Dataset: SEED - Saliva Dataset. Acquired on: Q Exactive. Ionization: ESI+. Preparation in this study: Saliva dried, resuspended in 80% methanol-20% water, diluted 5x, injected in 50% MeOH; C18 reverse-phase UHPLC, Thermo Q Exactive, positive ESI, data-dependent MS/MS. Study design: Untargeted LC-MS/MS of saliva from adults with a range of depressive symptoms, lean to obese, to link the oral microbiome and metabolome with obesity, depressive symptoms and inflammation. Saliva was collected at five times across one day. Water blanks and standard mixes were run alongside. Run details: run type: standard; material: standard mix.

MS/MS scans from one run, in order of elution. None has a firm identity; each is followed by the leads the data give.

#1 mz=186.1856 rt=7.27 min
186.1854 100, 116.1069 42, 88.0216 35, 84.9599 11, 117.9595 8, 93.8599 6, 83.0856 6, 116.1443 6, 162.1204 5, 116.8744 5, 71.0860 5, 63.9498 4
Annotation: Likely formula C11H23NO ([M+H]+, ion C11H24NO+).

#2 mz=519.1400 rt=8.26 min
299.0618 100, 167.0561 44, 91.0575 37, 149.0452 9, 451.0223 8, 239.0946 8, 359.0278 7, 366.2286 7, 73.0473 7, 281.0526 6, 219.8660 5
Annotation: Reads as siloxane background ion. Estimated probability 0.95.

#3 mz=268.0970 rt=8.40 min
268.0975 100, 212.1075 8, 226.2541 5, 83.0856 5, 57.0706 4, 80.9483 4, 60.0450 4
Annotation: Tentative composition C16H14NO3+.

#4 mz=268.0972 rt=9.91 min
268.0974 100 <C16H14NO3+ (precursor)>, 212.1071 9 <C14H14NO+ (C2O2 lost)>, 73.0288 5 <C3H5O2+>, 217.8147 4, 84.0585 4
Annotation: The ion is C16H14NO3+. Estimated probability 0.93.
Ranked candidates for C16H15NO4 [M+H-H2O]+: Coumarin 343, O=C(O)c1cc2cc3c4c(c2oc1=O)CCCN4CCC3, p=0.30 | none of these, p=0.70
